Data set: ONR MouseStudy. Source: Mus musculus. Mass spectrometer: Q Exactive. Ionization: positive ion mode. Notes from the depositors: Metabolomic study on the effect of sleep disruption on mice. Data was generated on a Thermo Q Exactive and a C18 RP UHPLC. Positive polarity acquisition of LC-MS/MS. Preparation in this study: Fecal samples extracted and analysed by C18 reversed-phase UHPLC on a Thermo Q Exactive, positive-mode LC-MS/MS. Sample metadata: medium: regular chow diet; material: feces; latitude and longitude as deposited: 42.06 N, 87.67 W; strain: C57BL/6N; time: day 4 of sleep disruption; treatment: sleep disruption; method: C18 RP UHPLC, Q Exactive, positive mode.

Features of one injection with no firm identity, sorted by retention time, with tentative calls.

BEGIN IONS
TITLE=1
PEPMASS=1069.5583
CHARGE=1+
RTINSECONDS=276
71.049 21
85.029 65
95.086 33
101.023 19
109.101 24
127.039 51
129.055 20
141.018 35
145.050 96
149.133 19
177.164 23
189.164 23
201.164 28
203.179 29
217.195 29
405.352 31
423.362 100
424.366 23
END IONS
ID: [M+H]+ of C54H84O21; probably Soyasaponin bg, CC1=C(O)C(=O)CC(OC2CC(C)(C)CC3C4=CCC5C6(C)CCC(OC7OC(C(=O)O)C(O)C(O)C7OC7OC(CO)C(O)C(O)C7OC7OC(C)C(O)C(O)C7O)C(C)(CO)C6CCC5(C)C4(C)CCC23C)O1 or a near isomer. Estimated probability 0.89.
Fragment ions: m/z 423.362 C30H47O+; m/z 405.352 C30H45+; m/z 217.195 C16H25+; m/z 203.179 C15H23+; m/z 201.164 C15H21+; m/z 189.164 C14H21+; m/z 177.164 C13H21+; m/z 149.133 C11H17+; m/z 145.050 C6H9O4+; m/z 141.018 C6H5O4+; m/z 129.055 C6H9O3+; m/z 127.039 C6H7O3+; m/z 109.101 C8H13+; m/z 101.023 C4H5O3+; m/z 95.086 C7H11+; m/z 85.029 C4H5O2+; m/z 71.049 C4H7O+
Ranked candidates: Soyasaponin bg, CC1=C(O)C(=O)CC(OC2CC(C)(C)CC3C4=CCC5C6(C)CCC(OC7OC(C(=O)O)C(O)C(O)C7OC7OC(CO)C(O)C(O)C7OC7OC(C)C(O)C(O)C7O)C(C)(CO)C6CCC5(C)C4(C)CCC23C)O1 as [M+H]+, p=21%; Primulic acid, CC1OC(OC2C(OC3CCC4(C)C(CCC5(C)C4CC=C4C6CC(C)(C)CCC6(CO)C(O)CC45C)C3(C)C)OC(C(=O)O)C(OC3OC(COC4OC(CO)C(O)C(O)C4O)C(O)C(O)C3O)C2O)C(O)C(O)C1O as [M+H-2H2O]+, p=3%; none of these, p=76%

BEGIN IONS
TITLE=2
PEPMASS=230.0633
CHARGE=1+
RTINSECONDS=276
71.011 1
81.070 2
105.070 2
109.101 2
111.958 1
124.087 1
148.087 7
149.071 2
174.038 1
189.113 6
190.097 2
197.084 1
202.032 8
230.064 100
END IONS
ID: Best ion formula, uncertain: C13H12NOS+.

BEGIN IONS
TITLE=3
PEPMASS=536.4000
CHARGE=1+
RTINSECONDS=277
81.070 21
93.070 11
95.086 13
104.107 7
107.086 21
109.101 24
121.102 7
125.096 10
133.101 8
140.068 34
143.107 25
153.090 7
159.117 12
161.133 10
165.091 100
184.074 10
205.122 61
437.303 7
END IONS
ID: Low-mass fragments fit 161.133 C12H17+, 159.117 C12H15+, 133.101 C10H13+, 121.102 C9H13+, 109.101 C8H13+, 107.086 C8H11+, 104.107 C5H14NO+, 95.086 C7H11+, 93.070 C7H9+, 81.070 C6H9+. Formula: undetermined. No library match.

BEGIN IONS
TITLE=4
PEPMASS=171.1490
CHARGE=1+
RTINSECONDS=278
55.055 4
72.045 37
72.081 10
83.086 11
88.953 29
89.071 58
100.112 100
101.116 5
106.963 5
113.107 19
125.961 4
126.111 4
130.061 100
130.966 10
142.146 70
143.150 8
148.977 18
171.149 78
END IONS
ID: Ion C9H19N2O+, likely [M+H]+ of C9H18N2O; structure open. Estimated probability 0.81.
Fragment ions: m/z 171.149 precursor; m/z 113.107 C6H13N2+ (loss of C3H6O); m/z 100.112 C6H14N+ (loss of C3H5NO); m/z 89.071 C3H9N2O+ (loss of C6H10); m/z 83.086 C6H11+ (loss of C3H8N2O); m/z 72.081 C4H10N+ (loss of C5H9NO); m/z 72.045 C3H6NO+ (loss of C6H13N); m/z 55.055 C4H7+
Ranked candidates for C9H18N2O [M+H]+: 2-amino-N-cyclohexylpropanamide, CC(N)C(=O)NC1CCCCC1, p=25%; 1-Cyclohexyl-3-ethylurea, CCNC(=O)NC1CCCCC1, p=12%; none of these, p=63%

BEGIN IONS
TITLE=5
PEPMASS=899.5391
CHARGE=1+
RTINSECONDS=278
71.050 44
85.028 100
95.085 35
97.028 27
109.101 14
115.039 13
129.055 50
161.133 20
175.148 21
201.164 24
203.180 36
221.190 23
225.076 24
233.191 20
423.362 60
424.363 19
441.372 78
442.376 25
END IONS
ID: Ion C47H79O16+, likely [M+H]+ of C47H78O16; structure open. Estimated probability 0.85.
Fragment ions: m/z 441.372 C30H49O2+; m/z 423.362 C30H47O+; m/z 233.191 C16H25O+; m/z 225.076 C11H13O5+; m/z 221.190 C15H25O+; m/z 203.180 C15H23+; m/z 201.164 C15H21+; m/z 175.148 C13H19+; m/z 161.133 C12H17+; m/z 129.055 C6H9O3+; m/z 115.039 C5H7O3+; m/z 109.101 C8H13+; m/z 97.028 C5H5O2+; m/z 95.085 C7H11+; m/z 85.028 C4H5O2+; m/z 71.050 C4H7O+
Ranked candidates for C47H78O16 [M+H]+: CC1OC(OC2C(OC3C(OC4CCC5(C)C(CCC6(C)C5CC=C5C7CC(C)(C)CC(O)C7(C)CCC56C)C4(C)CO)OC(CO)C(O)C3O)OCC(O)C2O)C(O)C(O)C1O, p=18%; CC1OC(OC2COC(OC3C(OC4C(O)CC5(C)C(CCC6(C)C5CC=C5C7CC(C)(C)CCC7(CO)CCC56C)C4(C)C)OC(CO)C(O)C3O)C(O)C2O)C(O)C(O)C1O, p=10%; Ardisianoside c, CC1OC(OC2C(OC3COC(OC4CCC5(C)C(CCC6(C)C5CCC57OCC8(CCC(C)(C)CC85)C(O)CC67C)C4(C)C)C(O)C3O)OC(CO)C(O)C2O)C(O)C(O)C1O, p=4%; Melilotoside C, CC1OC(OC2C(OC3C(OC4CCC5(C)C(CCC6(C)C5CC=C5C7CC(C)(C)CC(O)C7(C)CCC56C)C4(C)CO)OCC(O)C3O)OC(CO)C(O)C2O)C(O)C(O)C1O, p=4%; none of these, p=64%

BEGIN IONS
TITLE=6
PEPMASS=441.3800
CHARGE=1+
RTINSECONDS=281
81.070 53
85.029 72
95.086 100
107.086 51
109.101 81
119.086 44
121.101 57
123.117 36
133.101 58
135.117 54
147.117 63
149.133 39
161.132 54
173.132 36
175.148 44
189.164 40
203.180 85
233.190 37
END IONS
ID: Low-mass fragments fit 161.132 C12H17+, 149.133 C11H17+, 147.117 C11H15+, 135.117 C10H15+, 133.101 C10H13+, 123.117 C9H15+, 121.101 C9H13+, 119.086 C9H11+, 109.101 C8H13+, 107.086 C8H11+, 95.086 C7H11+, 85.029 C4H5O2+, 81.070 C6H9+. Formula candidates: C24H49N4O3+, score 0.27. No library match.

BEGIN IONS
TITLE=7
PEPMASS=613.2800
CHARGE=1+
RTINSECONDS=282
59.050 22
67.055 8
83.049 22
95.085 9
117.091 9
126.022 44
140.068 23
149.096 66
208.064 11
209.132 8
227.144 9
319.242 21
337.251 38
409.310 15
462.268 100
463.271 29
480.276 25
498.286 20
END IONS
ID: [M+NH4]+ of C26H45NO10S2; a weak lead is 3-Sulfocholyltaurine, CC(CCC(=O)NCCS(=O)(=O)O)C1CCC2C3C(O)CC4CC(OS(=O)(=O)O)CCC4(C)C3CC(O)C12C or something close to it. This scan alone may not settle the call. Estimated probability 0.51.
Fragment ions: m/z 462.268 C22H40NO9+; m/z 409.310 C20H45N2O4S+; m/z 227.144 C16H19O+; m/z 208.064 C7H14NO4S+; m/z 149.096 C10H13O+; m/z 126.022 C2H8NO3S+; m/z 117.091 C6H13O2+; m/z 95.085 C7H11+; m/z 83.049 C5H7O+; m/z 67.055 C5H7+; m/z 59.050 C3H7O+
Ranked candidates for C26H45NO10S2 [M+NH4]+: 3-Sulfocholyltaurine, CC(CCC(=O)NCCS(=O)(=O)O)C1CCC2C3C(O)CC4CC(OS(=O)(=O)O)CCC4(C)C3CC(O)C12C, p=22%; CC(CCC(=O)NCCS(=O)(=O)O)C1CCC2C3C(OS(=O)(=O)O)CC4CC(O)CCC4(C)C3CC(O)C12C, p=11%; none of these, p=67%

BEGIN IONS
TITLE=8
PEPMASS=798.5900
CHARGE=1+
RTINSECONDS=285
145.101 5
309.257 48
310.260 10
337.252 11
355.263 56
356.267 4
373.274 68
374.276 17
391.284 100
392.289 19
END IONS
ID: [2M+NH4]+ of C24H38O4; a weak lead is 12-Ketolithocholic acid, CC(CCC(=O)O)C1CCC2C3CCC4CC(O)CCC4(C)C3CC(=O)C12C or something close to it. This ion alone may not settle the call. Estimated probability 0.69.
Fragment ions: m/z 391.284 C24H39O4+; m/z 373.274 C24H37O3+; m/z 355.263 C24H35O2+; m/z 337.252 C24H33O+; m/z 309.257 C23H33+; m/z 145.101 C11H13+

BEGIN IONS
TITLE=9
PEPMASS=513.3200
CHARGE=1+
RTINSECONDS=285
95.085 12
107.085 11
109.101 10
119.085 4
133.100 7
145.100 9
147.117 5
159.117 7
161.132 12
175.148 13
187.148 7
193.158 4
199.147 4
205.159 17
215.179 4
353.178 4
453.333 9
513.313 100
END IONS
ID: Formula candidates: C31H45O6+, score 0.64. If C31H45O6+: fragments: 215.179 C16H23+, 205.159 C14H21O+, 199.147 C15H19+, 193.158 C13H21O+, 187.148 C14H19+, 175.148 C13H19+, 161.132 C12H17+, 159.117 C12H15+, 147.117 C11H15+, 145.100 C11H13+, 133.100 C10H13+, 119.085 C9H11+, 109.101 C8H13+, 107.085 C8H11+, 95.085 C7H11+. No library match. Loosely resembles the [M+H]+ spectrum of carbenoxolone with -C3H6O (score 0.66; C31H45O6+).

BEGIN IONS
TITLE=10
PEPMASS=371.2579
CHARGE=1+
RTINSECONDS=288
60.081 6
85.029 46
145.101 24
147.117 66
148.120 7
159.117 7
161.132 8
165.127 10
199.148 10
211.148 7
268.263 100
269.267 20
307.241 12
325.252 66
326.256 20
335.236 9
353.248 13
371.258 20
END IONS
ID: The ion is C24H35O3+. Possibly formed in the source. Estimated probability 1.00.
Fragment ions: m/z 371.258 precursor; m/z 353.248 C24H33O2+ (loss of H2O); m/z 335.236 C24H31O+ (loss of 2 H2O); m/z 325.252 C23H33O+ (loss of CH2O2); m/z 307.241 C23H31+ (loss of CH2O2 + H2O); m/z 211.148 C16H19+; m/z 199.148 C15H19+; m/z 165.127 C11H17O+; m/z 161.132 C12H17+; m/z 159.117 C12H15+; m/z 147.117 C11H15+; m/z 145.101 C11H13+; m/z 85.029 C4H5O2+

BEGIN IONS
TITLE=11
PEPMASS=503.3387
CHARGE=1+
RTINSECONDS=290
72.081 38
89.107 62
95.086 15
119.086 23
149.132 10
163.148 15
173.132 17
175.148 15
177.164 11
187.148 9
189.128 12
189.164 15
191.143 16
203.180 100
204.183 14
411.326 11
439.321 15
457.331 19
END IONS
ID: [M+H]+ of C30H46O6; probably Medicagenic acid, CC1(C)CCC2(C(=O)O)CCC3(C)C(=CCC4C5(C)CC(O)C(O)C(C)(C(=O)O)C5CCC43C)C2C1 or a near isomer. Estimated probability 0.81.
Fragment ions: m/z 457.331 C29H45O4+ (loss of CH2O2); m/z 439.321 C29H43O3+ (loss of CH2O2 + H2O); m/z 411.326 C28H43O2+ (loss of C2H4O4); m/z 203.180 C15H23+; m/z 191.143 C13H19O+; m/z 189.164 C14H21+; m/z 189.128 C13H17O+; m/z 187.148 C14H19+; m/z 177.164 C13H21+; m/z 175.148 C13H19+; m/z 173.132 C13H17+; m/z 163.148 C12H19+; m/z 149.132 C11H17+; m/z 119.086 C9H11+; m/z 95.086 C7H11+
Ranked candidates for C30H46O6 [M+H]+: Medicagenic acid, CC1(C)CCC2(C(=O)O)CCC3(C)C(=CCC4C5(C)CC(O)C(O)C(C)(C(=O)O)C5CCC43C)C2C1, p=49%; none of these, p=51%

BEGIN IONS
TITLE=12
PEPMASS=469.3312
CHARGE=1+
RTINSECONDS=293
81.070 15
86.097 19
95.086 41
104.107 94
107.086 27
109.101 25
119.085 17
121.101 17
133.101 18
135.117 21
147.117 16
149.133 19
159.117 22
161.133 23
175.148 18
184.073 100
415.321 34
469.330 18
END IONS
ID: Low-mass fragments fit 161.133 C12H17+, 159.117 C12H15+, 149.133 C11H17+, 147.117 C11H15+, 135.117 C10H15+, 133.101 C10H13+, 121.101 C9H13+, 119.085 C9H11+, 109.101 C8H13+, 107.086 C8H11+, 104.107 C5H14NO+, 95.086 C7H11+, 86.097 C5H12N+, 81.070 C6H9+. Often a marker: 104.107 (choline); isomers are possible. Formula: undetermined. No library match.

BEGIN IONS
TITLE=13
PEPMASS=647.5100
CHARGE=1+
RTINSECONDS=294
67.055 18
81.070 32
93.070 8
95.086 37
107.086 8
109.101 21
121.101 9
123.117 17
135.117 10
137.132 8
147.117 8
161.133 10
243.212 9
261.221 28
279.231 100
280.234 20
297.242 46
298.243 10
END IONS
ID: Formula candidates: C36H71O9+, score 0.57; C35H72N2O6P+, score 0.12; C37H67N4O5+, score 0.09. The first would be C36H70O9 as [M+H]+. If C36H71O9+: fragments: 297.242 C18H33O3+, 279.231 C18H31O2+, 261.221 C18H29O+, 243.212 C18H27+, 161.133 C12H17+, 147.117 C11H15+, 137.132 C10H17+, 135.117 C10H15+, 123.117 C9H15+, 121.101 C9H13+, 109.101 C8H13+, 107.086 C8H11+, 95.086 C7H11+, 93.070 C7H9+, 81.070 C6H9+, 67.055 C5H7+. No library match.

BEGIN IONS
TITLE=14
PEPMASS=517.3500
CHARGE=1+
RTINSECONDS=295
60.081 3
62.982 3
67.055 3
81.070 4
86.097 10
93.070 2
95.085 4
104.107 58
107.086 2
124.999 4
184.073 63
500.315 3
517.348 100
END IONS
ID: Low-mass fragments fit 104.107 C5H14NO+, 95.085 C7H11+, 86.097 C5H12N+, 81.070 C6H9+, 60.081 C3H10N+. Often a marker: 104.107 (choline); isomers are possible. Formula: undetermined. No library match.

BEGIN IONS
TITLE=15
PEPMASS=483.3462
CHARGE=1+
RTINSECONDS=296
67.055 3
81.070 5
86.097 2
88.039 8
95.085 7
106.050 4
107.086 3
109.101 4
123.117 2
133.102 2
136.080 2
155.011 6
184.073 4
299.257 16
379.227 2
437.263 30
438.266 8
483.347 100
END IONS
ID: Best ion formula, uncertain: C29H48NaO4+. This ion alone may not settle the call.

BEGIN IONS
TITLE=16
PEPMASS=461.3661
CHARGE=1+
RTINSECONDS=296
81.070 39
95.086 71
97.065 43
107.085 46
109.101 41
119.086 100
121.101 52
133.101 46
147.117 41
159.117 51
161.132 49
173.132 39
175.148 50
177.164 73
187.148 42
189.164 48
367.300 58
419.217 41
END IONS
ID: Low-mass fragments fit 173.132 C13H17+, 161.132 C12H17+, 159.117 C12H15+, 147.117 C11H15+, 133.101 C10H13+, 121.101 C9H13+, 119.086 C9H11+, 109.101 C8H13+, 107.085 C8H11+, 95.086 C7H11+, 81.070 C6H9+. Formula candidates: C26H53O4S+, score 0.36. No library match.

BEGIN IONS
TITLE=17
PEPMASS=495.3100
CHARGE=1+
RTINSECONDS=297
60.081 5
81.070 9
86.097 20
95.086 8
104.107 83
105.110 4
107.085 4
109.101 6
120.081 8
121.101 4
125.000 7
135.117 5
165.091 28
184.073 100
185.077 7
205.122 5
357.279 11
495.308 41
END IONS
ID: Low-mass fragments fit 135.117 C10H15+, 120.081 C8H10N+, 109.101 C8H13+, 104.107 C5H14NO+, 95.086 C7H11+, 86.097 C5H12N+, 81.070 C6H9+. Often a marker: 104.107 (choline); isomers are possible. Formula: undetermined. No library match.

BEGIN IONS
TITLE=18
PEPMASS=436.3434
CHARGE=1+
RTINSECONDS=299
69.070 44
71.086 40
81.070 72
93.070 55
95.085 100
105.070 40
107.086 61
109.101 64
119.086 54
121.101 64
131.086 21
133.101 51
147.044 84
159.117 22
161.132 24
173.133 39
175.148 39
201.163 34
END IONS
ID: The ion is C26H46NO4+. This scan alone may not settle the call. Estimated probability 0.98.
Fragment ions: m/z 201.163 C15H21+; m/z 175.148 C13H19+; m/z 173.133 C13H17+; m/z 161.132 C12H17+; m/z 159.117 C12H15+; m/z 147.044 C9H7O2+; m/z 133.101 C10H13+; m/z 131.086 C10H11+; m/z 121.101 C9H13+; m/z 119.086 C9H11+; m/z 109.101 C8H13+; m/z 107.086 C8H11+; m/z 105.070 C8H9+; m/z 95.085 C7H11+; m/z 93.070 C7H9+; m/z 81.070 C6H9+; m/z 71.086 C5H11+; m/z 69.070 C5H9+

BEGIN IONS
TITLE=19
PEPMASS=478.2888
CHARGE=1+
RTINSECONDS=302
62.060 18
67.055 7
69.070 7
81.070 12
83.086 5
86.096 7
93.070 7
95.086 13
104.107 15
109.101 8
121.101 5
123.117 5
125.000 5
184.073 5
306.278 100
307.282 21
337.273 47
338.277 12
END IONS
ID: Best ion formula, uncertain: C23H45NO7P+. Class: Glycerophospholipids. Estimated probability 0.69.
Fragment ions: m/z 337.273 C21H37O3+; m/z 306.278 C20H36NO+; m/z 184.073 C5H15NO4P+; m/z 125.000 C2H6O4P+; m/z 123.117 C9H15+; m/z 121.101 C9H13+; m/z 109.101 C8H13+; m/z 104.107 C5H14NO+; m/z 95.086 C7H11+; m/z 93.070 C7H9+; m/z 86.096 C5H12N+; m/z 83.086 C6H11+; m/z 81.070 C6H9+; m/z 69.070 C5H9+; m/z 67.055 C5H7+; m/z 62.060 C2H8NO+

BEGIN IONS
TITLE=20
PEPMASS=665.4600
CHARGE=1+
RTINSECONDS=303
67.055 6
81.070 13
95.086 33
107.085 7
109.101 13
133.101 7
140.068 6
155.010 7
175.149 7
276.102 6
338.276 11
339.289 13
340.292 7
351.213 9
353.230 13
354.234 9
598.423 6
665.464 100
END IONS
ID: Ion C36H66NaO9+, likely [M+Na]+ of C36H66O9; structure open. This scan alone may not settle the call. Estimated probability 0.72.
Fragment ions: m/z 665.464 precursor; m/z 353.230 C18H34NaO5+; m/z 175.149 C13H19+; m/z 133.101 C10H13+; m/z 109.101 C8H13+; m/z 107.085 C8H11+; m/z 95.086 C7H11+; m/z 81.070 C6H9+; m/z 67.055 C5H7+

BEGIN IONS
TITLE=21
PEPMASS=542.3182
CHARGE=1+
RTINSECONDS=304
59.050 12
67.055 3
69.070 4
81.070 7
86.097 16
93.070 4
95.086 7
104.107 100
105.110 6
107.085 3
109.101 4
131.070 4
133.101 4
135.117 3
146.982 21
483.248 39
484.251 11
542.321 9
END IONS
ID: Ion C26H50NNaO7P+, likely [M+Na]+ of C26H50NO7P; structure open. Estimated probability 0.94.
Fragment ions: m/z 542.321 precursor; m/z 483.248 C23H41NaO7P+ (loss of C3H9N); m/z 146.982 C2H5NaO4P+; m/z 131.070 C6H11O3+; m/z 104.107 C5H14NO+; m/z 95.086 C7H11+; m/z 93.070 C7H9+; m/z 86.097 C5H12N+; m/z 81.070 C6H9+; m/z 69.070 C5H9+; m/z 59.050 C3H7O+

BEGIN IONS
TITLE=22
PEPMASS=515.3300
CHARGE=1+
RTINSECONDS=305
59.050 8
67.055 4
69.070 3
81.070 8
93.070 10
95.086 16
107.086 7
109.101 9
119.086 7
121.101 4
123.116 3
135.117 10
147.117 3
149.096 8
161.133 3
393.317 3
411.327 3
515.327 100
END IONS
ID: Low-mass fragments fit 161.133 C12H17+, 147.117 C11H15+, 135.117 C10H15+, 123.116 C9H15+, 121.101 C9H13+, 119.086 C9H11+, 109.101 C8H13+, 107.086 C8H11+, 95.086 C7H11+, 93.070 C7H9+, 81.070 C6H9+, 69.070 C5H9+, 67.055 C5H7+, 59.050 C3H7O+. Formula candidates: C30H47N2O3S+, score 0.15. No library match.

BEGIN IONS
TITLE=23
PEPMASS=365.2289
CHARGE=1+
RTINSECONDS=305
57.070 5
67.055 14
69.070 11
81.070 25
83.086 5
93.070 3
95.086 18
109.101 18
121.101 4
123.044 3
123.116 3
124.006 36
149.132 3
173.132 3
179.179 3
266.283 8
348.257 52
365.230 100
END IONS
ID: Best ion formula, uncertain: C19H34NaO5+. This ion alone may not settle the call.

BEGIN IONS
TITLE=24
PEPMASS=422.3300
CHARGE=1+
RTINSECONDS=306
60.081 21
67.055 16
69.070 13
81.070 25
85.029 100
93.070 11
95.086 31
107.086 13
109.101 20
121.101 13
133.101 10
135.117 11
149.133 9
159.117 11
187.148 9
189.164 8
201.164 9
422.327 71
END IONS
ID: Low-mass fragments fit 159.117 C12H15+, 149.133 C11H17+, 135.117 C10H15+, 133.101 C10H13+, 121.101 C9H13+, 109.101 C8H13+, 107.086 C8H11+, 95.086 C7H11+, 93.070 C7H9+, 85.029 C4H5O2+, 81.070 C6H9+, 69.070 C5H9+, 67.055 C5H7+, 60.081 C3H10N+. Often a marker: 85.029 (the acylcarnitine marker); isomers are possible. Formula candidates: C22H48NO4S+, score 0.17. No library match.

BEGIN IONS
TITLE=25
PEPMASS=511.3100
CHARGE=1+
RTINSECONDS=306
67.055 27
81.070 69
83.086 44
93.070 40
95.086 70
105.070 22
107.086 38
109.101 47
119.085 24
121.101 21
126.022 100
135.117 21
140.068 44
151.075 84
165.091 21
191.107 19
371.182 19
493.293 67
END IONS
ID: Low-mass fragments fit 135.117 C10H15+, 121.101 C9H13+, 119.085 C9H11+, 109.101 C8H13+, 107.086 C8H11+, 105.070 C8H9+, 95.086 C7H11+, 93.070 C7H9+, 83.086 C6H11+, 81.070 C6H9+, 67.055 C5H7+. Formula: undetermined. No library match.
